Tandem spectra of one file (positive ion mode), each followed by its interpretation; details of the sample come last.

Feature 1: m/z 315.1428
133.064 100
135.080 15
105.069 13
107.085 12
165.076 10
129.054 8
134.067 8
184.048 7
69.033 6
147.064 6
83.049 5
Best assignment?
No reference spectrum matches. Candidate ion formulas, none certain: C16H19N4O3+ (score 0.10, explains 100%). Losses from the precursor: C6H12O6 to 135.080. tR 5.3 min.

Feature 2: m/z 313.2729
313.273 100 C19H37O3+ precursor
95.085 10 C7H11+
85.101 8 C6H13+
71.085 6 C5H11+
109.101 5 C8H13+
81.070 5 C6H9+
83.085 4 C6H11+
257.247 4 C16H33O2+ (C3H4O lost)
239.237 3 C16H31O+ (C3H6O2 lost)
97.101 3 C7H13+
Which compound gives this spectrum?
Likely the lipid MG 16:0 (C19H38O4, [M+H-H2O]+). tR 14.4 min.

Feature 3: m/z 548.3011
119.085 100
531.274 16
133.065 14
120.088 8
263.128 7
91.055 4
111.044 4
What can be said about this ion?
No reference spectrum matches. Candidate ion formulas, none certain: C25H46N3O8S+ (score 0.15, explains 100%). Losses from the precursor: NH3 to 531.274. tR 15.3 min.

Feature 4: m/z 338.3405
338.341 100 C22H44NO+ precursor
83.085 20 C6H11+
321.315 19 C22H41O+ (NH3 lost)
97.101 14 C7H13+
95.085 12 C7H11+
81.069 9 C6H9+
100.075 9 C5H10NO+
69.069 8 C5H9+
135.117 8 C10H15+
303.304 7 C22H39+ (H2O + NH3 lost)
93.069 7 C7H9+
114.091 7 C6H12NO+
97.064 7 C6H9O+
121.101 6 C9H13+
Annotation?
Ion C22H44NO+, likely [M+H]+ of C22H43NO; structure open. Class: Fatty Acyls. tR 19.5 min.

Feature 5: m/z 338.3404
338.341 100 C22H44NO+ precursor
83.085 20 C6H11+
321.315 18 C22H41O+ (NH3 lost)
97.101 16 C7H13+
95.085 10 C7H11+
81.069 10 C6H9+
100.075 10 C5H10NO+
69.069 9 C5H9+
135.116 8 C10H15+
109.100 7 C8H13+
107.085 7 C8H11+
97.064 7 C6H9O+
114.091 7 C6H12NO+
121.101 6 C9H13+
What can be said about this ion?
Ion C22H44NO+, likely [M+H]+ of C22H43NO; structure open. Class: Fatty Acyls. tR 21.2 min.

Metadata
MS platform: impact II
Run details: material: monoacylglycerol standard; run type: standard
Data set: Burkholderia trimethoprim SCFM2vsLB
MassIVE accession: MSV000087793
